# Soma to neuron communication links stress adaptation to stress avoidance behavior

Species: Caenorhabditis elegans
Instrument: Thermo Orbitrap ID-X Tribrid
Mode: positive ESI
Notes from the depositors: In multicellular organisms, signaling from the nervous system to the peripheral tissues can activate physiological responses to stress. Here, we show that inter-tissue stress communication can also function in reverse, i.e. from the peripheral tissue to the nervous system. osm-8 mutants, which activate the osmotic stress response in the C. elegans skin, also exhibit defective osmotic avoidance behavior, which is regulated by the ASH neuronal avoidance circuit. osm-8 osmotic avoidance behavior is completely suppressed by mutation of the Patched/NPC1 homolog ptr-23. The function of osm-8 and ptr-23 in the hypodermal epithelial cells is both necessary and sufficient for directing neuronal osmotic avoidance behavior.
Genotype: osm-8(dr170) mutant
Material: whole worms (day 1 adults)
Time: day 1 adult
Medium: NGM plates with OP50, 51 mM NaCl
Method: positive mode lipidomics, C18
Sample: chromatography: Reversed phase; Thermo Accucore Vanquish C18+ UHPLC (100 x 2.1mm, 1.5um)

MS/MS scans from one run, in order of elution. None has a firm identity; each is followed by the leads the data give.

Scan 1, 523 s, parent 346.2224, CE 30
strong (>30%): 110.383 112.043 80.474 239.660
Ion formula probably C17H32NO6+. This scan alone may not settle the call. Much of the strong signal is not assigned to this ion.

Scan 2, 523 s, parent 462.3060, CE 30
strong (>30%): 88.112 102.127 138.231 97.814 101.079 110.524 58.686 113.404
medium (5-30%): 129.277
Likely siloxane background ion. This scan alone may not settle the call. (p = 0.93) The spectrum may be mixed.

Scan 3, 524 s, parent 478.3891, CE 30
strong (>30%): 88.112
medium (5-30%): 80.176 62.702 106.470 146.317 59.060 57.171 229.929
Ion formula probably C29H52NO4+. Likely class: Steroids and steroid derivatives. (p = 0.54) The spectrum may be mixed.
Fragment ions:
- 88.112: C5H14N+

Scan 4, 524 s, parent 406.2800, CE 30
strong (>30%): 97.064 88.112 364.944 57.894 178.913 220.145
Ion formula probably C20H40NO7+. This ion alone may not settle the call. (p = 0.61) The spectrum may be mixed.
Fragment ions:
- 88.112: C5H14N+
- 97.064: C6H9O+
- 220.145: C14H20O2+•

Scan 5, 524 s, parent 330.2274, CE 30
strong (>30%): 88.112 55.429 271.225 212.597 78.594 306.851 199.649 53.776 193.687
Ion formula probably C17H32NO5+. Much of the strong signal is not assigned to this ion. The spectrum may be mixed.

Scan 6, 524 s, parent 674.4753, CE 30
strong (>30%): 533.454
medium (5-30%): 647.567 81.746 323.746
Composition C36H69NO8P+; not identified further. (p = 0.95).
Fragment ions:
- 533.454: C34H61O4+ (loss of C2H8NO4P)

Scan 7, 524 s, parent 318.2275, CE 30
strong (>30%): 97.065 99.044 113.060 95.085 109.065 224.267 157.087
Ion formula probably C16H32NO5+. (p = 0.60) The spectrum may be mixed.
Fragment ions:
- 95.085: C7H11+
- 97.065: C6H9O+
- 99.044: C5H7O2+
- 109.065: C7H9O+
- 113.060: C6H9O2+
- 157.087: C8H13O3+ (loss of C8H19NO2)

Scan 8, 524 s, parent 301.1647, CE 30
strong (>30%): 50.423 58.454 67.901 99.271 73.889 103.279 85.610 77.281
Ion formula probably C15H25O6+. This ion alone may not settle the call. Much of the strong signal is not assigned to this ion.

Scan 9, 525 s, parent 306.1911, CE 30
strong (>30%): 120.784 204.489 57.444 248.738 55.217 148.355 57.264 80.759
Ion formula probably C14H28NO6+. This scan alone may not settle the call. Much of the strong signal is not assigned to this ion.

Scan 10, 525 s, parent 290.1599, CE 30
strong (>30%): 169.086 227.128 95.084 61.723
Ion formula probably C13H24NO6+. (p = 0.73).
Fragment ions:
- 169.086: C9H13O3+ (loss of C4H11NO3)
- 227.128: C12H19O4+ (loss of CH5NO2)

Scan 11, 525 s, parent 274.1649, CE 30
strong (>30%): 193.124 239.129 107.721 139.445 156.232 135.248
Ion formula probably C13H24NO5+. This scan alone may not settle the call.

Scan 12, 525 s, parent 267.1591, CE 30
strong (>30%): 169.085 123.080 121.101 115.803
Composition C15H23O4+; not identified further. (p = 0.99).
Fragment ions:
- 121.101: C9H13+ (loss of C6H10O4)
- 123.080: C8H11O+ (loss of C7H12O3)
- 169.085: C9H13O3+ (loss of C6H10O)

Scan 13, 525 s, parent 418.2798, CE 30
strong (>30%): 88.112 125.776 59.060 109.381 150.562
Ion formula probably C21H40NO7+. This scan alone may not settle the call. Much of the strong signal is not assigned to this ion. The spectrum may be mixed.

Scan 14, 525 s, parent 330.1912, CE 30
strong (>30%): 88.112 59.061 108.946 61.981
Ion formula probably C16H28NO6+. This scan alone may not settle the call. Much of the strong signal is not assigned to this ion. The spectrum may be mixed.

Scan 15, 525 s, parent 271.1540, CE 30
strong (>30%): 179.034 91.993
Ion formula probably C14H23O5+. This ion alone may not settle the call. Much of the strong signal is not assigned to this ion. The spectrum may be mixed.

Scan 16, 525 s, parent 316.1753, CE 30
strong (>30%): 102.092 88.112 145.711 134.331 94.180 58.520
Ion formula probably C15H26NO6+. Much of the strong signal is not assigned to this ion. The spectrum may be mixed.

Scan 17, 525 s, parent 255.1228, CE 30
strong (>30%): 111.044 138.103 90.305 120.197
Ion formula probably C13H19O5+. This ion alone may not settle the call. The spectrum may be mixed.

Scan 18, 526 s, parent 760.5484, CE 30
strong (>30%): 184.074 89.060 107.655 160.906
Ion formula probably C41H79NO9P+.
Fragment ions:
- 184.074: C5H15NO4P+

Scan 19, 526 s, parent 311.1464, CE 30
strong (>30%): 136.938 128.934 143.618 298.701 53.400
Ion formula probably C14H24NaO6+. This ion alone may not settle the call. Much of the strong signal is not assigned to this ion. The spectrum may be mixed.

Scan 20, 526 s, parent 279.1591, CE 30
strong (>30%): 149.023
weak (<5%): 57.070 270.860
[M+H]+ of C16H22O4; a weak lead is Dibutyl phthalate, CCCCOC(=O)c1ccccc1C(=O)OCCCC or something close to it. Likely class: Benzene and substituted derivatives. (p = 0.63).
Possible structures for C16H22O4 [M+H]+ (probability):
- Dibutyl phthalate, CCCCOC(=O)c1ccccc1C(=O)OCCCC 32%
- Diisobutyl phthalate, CC(C)COC(=O)c1ccccc1C(=O)OCC(C)C 10%
- Octyl hydrogen phthalate, CCCCCCCCOC(=O)c1ccccc1C(=O)O 7%
- 2-(2-methylheptoxycarbonyl)benzoic acid, CCCCCC(C)COC(=O)c1ccccc1C(=O)O 4%
- not listed 47%
Fragment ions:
- 57.070: C4H9+
- 149.023: C8H5O3+ (loss of C8H18O)

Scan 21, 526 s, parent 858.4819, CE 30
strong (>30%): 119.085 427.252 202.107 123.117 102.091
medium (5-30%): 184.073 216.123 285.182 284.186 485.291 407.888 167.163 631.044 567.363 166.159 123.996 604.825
Low-mass fragments fit 166.159 C11H20N+, 123.117 C9H15+, 119.085 C9H11+, 102.091 C5H12NO+.

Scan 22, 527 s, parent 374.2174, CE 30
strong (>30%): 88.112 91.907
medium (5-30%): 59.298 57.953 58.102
Ion formula probably C18H32NO7+. This scan alone may not settle the call. Much of the strong signal is not assigned to this ion. The spectrum may be mixed.
